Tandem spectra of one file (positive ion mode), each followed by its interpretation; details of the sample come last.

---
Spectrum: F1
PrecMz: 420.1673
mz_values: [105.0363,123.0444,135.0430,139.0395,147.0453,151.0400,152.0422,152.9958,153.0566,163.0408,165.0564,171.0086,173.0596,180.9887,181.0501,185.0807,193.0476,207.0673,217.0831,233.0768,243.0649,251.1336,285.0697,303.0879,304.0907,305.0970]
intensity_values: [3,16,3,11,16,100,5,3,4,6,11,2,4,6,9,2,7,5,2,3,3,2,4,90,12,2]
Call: Composition C21H26NO8+; not identified further. A better scan would help confirm this. It comes off at 148 s.
Peak assignments: 123.0444: C7H7O2+ | 139.0395: C7H7O3+ | 147.0453: C9H7O2+ | 151.0400: C8H7O3+ | 153.0566: C8H9O3+ | 163.0408: C9H7O3+ | 165.0564: C9H9O3+ | 173.0596: C11H9O2+ | 181.0501: C9H9O4+ | 207.0673: C11H11O4+ | 303.0879: C16H15O6+

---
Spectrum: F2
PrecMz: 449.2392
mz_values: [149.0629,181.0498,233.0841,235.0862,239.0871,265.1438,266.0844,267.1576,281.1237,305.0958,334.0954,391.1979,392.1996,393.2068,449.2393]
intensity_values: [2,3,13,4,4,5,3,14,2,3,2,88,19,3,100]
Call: Best ion formula, uncertain: C19H38NaO10+. This ion alone may not settle the call. It comes off at 184 s.

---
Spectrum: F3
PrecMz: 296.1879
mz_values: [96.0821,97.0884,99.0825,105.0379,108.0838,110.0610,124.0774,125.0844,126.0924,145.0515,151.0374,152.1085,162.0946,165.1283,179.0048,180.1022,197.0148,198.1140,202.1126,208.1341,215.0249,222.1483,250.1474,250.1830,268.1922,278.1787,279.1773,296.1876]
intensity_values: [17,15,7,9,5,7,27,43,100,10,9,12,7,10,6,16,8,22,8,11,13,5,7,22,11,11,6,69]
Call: Best ion formula, uncertain: C16H26NO4+. A better scan would help confirm this. It comes off at 190 s.
Peak assignments: 96.0821: C6H10N+ | 99.0825: C6H11O+ | 110.0610: C6H8NO+ | 124.0774: C7H10NO+ | 126.0924: C7H12NO+ | 145.0515: C6H9O4+ | 152.1085: C9H14NO+ | 165.1283: C11H17O+ | 180.1022: C10H14NO2+ | 198.1140: C10H16NO3+ | 208.1341: C12H18NO2+ | 222.1483: C13H20NO2+ | 250.1474: C14H20NO3+ | 250.1830: C15H24NO2+ | 268.1922: C15H26NO3+ | 278.1787: C16H24NO3+ | 296.1876: precursor

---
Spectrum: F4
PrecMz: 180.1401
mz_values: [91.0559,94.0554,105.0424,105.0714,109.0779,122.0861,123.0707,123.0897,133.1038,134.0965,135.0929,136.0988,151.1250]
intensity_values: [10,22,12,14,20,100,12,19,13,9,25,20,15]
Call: Composition C11H18NO+; not identified further. A better scan would help confirm this. It comes off at 194 s.

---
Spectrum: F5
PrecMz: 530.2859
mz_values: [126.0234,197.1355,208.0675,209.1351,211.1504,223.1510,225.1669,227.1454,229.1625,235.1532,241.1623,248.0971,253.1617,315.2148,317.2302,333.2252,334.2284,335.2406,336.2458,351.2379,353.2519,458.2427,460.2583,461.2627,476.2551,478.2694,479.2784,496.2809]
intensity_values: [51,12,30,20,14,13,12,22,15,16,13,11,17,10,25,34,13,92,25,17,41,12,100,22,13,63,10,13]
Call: Composition C26H44NO8S+; not identified further. It comes off at 241 s.
Peak assignments: 126.0234: C2H8NO3S+ | 248.0971: C10H18NO4S+ | 458.2427: C26H36NO4S+

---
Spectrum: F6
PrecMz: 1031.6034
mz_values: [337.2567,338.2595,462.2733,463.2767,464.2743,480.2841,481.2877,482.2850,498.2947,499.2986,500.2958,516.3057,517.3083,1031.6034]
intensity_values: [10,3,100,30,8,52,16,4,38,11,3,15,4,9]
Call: Best ion formula, uncertain: C52H91N2O14S2+. A better scan would help confirm this. It comes off at 263 s.

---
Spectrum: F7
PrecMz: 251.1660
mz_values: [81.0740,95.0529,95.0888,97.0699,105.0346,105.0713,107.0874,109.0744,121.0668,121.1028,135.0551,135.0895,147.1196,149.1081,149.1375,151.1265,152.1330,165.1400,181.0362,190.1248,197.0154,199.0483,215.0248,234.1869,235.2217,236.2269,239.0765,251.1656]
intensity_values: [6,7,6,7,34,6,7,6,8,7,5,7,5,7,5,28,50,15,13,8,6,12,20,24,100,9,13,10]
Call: Best ion formula, uncertain: C15H23O3+. This ion alone may not settle the call. Much of the strong signal is not assigned to this ion. It comes off at 272 s.

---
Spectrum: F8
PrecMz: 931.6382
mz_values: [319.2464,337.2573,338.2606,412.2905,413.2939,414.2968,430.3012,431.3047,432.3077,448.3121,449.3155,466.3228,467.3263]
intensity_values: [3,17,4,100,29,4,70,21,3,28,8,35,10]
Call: [2M+H]+ of C26H43NO6; a weak lead is glycocholic acid, CC(CCC(=O)NCC(=O)O)C1CCC2C3C(O)CC4CC(O)CCC4(C)C3CC(O)C12C or something close to it. This ion alone may not settle the call. It comes off at 289 s.
Peak assignments: 448.3121: C26H42NO5+ | 466.3228: C26H44NO6+

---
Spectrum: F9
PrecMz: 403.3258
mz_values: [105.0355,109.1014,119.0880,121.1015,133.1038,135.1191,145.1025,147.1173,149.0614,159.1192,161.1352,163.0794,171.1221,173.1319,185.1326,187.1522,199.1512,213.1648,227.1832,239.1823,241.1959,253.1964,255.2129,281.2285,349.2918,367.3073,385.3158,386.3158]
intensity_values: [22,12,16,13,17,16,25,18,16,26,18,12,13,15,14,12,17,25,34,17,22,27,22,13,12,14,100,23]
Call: Best ion formula, uncertain: C26H43O3+. A better scan would help confirm this. It comes off at 309 s.
Peak assignments: 105.0355: C7H5O+ | 109.1014: C8H13+ | 119.0880: C9H11+ | 121.1015: C9H13+ | 133.1038: C10H13+ | 135.1191: C10H15+ | 145.1025: C11H13+ | 147.1173: C11H15+ | 149.0614: C9H9O2+ | 159.1192: C12H15+ | 161.1352: C12H17+ | 173.1319: C13H17+ | 185.1326: C14H17+ | 199.1512: C15H19+ | 213.1648: C16H21+ | 227.1832: C17H23+ | 241.1959: C18H25+ | 255.2129: C19H27+ | 349.2918: C26H37+ | 385.3158: C26H41O2+

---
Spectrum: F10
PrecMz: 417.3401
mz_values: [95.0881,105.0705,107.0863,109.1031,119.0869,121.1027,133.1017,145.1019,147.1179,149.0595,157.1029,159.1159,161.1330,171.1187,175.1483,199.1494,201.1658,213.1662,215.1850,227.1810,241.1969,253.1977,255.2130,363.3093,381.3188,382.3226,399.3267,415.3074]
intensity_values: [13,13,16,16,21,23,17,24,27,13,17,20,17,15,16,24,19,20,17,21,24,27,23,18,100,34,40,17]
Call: Composition C27H45O3+; not identified further. Likely class: Steroids and steroid derivatives. It comes off at 323 s.
Peak assignments: 105.0705: C8H9+ | 107.0863: C8H11+ | 109.1031: C8H13+ | 119.0869: C9H11+ | 121.1027: C9H13+ | 133.1017: C10H13+ | 145.1019: C11H13+ | 147.1179: C11H15+ | 149.0595: C9H9O2+ | 157.1029: C12H13+ | 159.1159: C12H15+ | 161.1330: C12H17+ | 171.1187: C13H15+ | 175.1483: C13H19+ | 199.1494: C15H19+ | 201.1658: C15H21+ | 213.1662: C16H21+ | 227.1810: C17H23+ | 241.1969: C18H25+ | 255.2130: C19H27+ | 363.3093: C27H39+ | 381.3188: C27H41O+ | 399.3267: C27H43O2+
Possible structures (probability): 9% 5alpha-Cholest-25-ene-3alpha,7alpha,12alpha,26-tetrol, CC(=CO)CCCC(C)C1CCC2C3C(O)CC4CC(O)CCC4(C)C3CC(O)C12C as [M+H-H2O]+ | 8% 5beta-Bufol, CC(CCCC(C)(O)CO)C1CCC2C3C(O)CC4CC(O)CCC4(C)C3CC(O)C12C as [M+H-2H2O]+ | 3% 5b-Cholestane-3a,7a,12a,24,25-pentol, CC(CCC(O)C(C)(C)O)C1CCC2C3C(O)CC4CC(O)CCC4(C)C3CC(O)C12C as [M+H-2H2O]+ | 80% something else

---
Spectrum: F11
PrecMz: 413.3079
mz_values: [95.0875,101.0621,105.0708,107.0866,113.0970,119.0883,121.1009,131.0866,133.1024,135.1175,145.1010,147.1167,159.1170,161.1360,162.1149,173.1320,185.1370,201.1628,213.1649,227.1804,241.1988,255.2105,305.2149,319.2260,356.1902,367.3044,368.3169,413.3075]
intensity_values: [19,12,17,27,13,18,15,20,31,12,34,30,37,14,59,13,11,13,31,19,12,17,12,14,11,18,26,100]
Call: Composition C27H41O3+; not identified further. It comes off at 331 s.
Peak assignments: 95.0875: C7H11+ | 101.0621: C5H9O2+ | 105.0708: C8H9+ | 107.0866: C8H11+ | 113.0970: C7H13O+ | 121.1009: C9H13+ | 131.0866: C10H11+ | 133.1024: C10H13+ | 135.1175: C10H15+ | 145.1010: C11H13+ | 147.1167: C11H15+ | 159.1170: C12H15+ | 173.1320: C13H17+ | 201.1628: C15H21+ | 213.1649: C16H21+ | 227.1804: C17H23+ | 241.1988: C18H25+ | 255.2105: C19H27+ | 305.2149: C19H29O3+ | 319.2260: C20H31O3+ | 367.3044: C26H39O+ | 413.3075: precursor

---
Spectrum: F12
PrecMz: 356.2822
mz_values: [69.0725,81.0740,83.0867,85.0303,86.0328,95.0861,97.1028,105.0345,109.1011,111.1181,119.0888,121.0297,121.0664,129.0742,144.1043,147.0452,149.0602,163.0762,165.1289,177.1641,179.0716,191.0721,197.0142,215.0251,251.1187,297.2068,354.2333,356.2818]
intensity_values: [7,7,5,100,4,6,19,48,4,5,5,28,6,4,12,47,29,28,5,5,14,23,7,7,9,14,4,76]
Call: Composition C20H38NO4+; not identified further. A better scan would help confirm this. It comes off at 339 s.
Peak assignments: 83.0867: C6H11+ | 85.0303: C4H5O2+ | 95.0861: C7H11+ | 97.1028: C7H13+ | 105.0345: C7H5O+ | 111.1181: C8H15+ | 121.0297: C7H5O2+ | 121.0664: C8H9O+ | 144.1043: C7H14NO2+ | 147.0452: C9H7O2+ | 149.0602: C9H9O2+ | 163.0762: C10H11O2+ | 165.1289: C11H17O+ | 177.1641: C13H21+ | 179.0716: C10H11O3+ | 297.2068: C17H29O4+ | 356.2818: precursor

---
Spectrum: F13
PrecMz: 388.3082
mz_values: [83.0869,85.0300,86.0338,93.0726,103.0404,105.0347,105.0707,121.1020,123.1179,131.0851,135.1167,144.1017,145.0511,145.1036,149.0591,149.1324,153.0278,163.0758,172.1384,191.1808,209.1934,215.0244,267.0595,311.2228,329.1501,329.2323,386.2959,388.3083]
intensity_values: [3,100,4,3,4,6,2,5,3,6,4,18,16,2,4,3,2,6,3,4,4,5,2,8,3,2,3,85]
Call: A weak lead: CAR 14:0;O, C21H41NO5, [M+H]+. It comes off at 340 s.
Peak assignments: 85.0300: C4H5O2+ | 105.0347: C7H5O+ | 121.1020: C9H13+ | 131.0851: C10H11+ | 144.1017: C7H14NO2+ | 145.0511: C6H9O4+ | 163.0758: C10H11O2+ | 191.1808: C14H23+ | 311.2228: C18H31O4+ | 388.3083: precursor

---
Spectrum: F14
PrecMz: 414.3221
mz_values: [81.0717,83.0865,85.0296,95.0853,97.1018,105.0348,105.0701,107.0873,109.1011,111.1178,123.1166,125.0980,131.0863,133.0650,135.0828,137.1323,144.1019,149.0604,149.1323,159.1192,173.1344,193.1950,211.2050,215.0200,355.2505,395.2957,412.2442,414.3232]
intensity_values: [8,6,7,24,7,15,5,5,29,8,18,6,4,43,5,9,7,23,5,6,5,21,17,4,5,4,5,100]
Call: Composition C23H44NO5+; not identified further. A better scan would help confirm this. It comes off at 369 s.
Peak assignments: 81.0717: C6H9+ | 83.0865: C6H11+ | 85.0296: C4H5O2+ | 95.0853: C7H11+ | 97.1018: C7H13+ | 105.0348: C7H5O+ | 105.0701: C8H9+ | 107.0873: C8H11+ | 109.1011: C8H13+ | 111.1178: C8H15+ | 123.1166: C9H15+ | 125.0980: C8H13O+ | 131.0863: C10H11+ | 133.0650: C9H9O+ | 135.0828: C9H11O+ | 137.1323: C10H17+ | 144.1019: C7H14NO2+ | 149.0604: C9H9O2+ | 149.1323: C11H17+ | 159.1192: C12H15+ | 173.1344: C13H17+ | 193.1950: C14H25+ | 211.2050: C14H27O+ | 355.2505: C20H35O5+ | 414.3232: precursor

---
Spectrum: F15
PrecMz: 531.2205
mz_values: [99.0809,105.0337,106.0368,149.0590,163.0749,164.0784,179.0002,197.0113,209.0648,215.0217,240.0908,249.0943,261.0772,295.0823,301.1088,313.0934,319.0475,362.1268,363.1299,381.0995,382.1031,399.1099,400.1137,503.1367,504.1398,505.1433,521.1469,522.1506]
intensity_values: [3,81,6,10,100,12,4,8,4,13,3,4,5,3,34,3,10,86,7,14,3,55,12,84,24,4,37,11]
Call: Best ion formula, uncertain: C28H35O10+. This ion alone may not settle the call. It comes off at 409 s.
Peak assignments: 105.0337: C7H5O+ | 149.0590: C9H9O2+ | 163.0749: C10H11O2+ | 197.0113: C8H5O6+ | 209.0648: C7H13O7+ | 215.0217: C8H7O7+ | 261.0772: C14H13O5+ | 301.1088: C17H17O5+ | 319.0475: C15H11O8+ | 399.1099: C21H19O8+

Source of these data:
Source: Homo sapiens
Mass spectrometer: maXis
Preparation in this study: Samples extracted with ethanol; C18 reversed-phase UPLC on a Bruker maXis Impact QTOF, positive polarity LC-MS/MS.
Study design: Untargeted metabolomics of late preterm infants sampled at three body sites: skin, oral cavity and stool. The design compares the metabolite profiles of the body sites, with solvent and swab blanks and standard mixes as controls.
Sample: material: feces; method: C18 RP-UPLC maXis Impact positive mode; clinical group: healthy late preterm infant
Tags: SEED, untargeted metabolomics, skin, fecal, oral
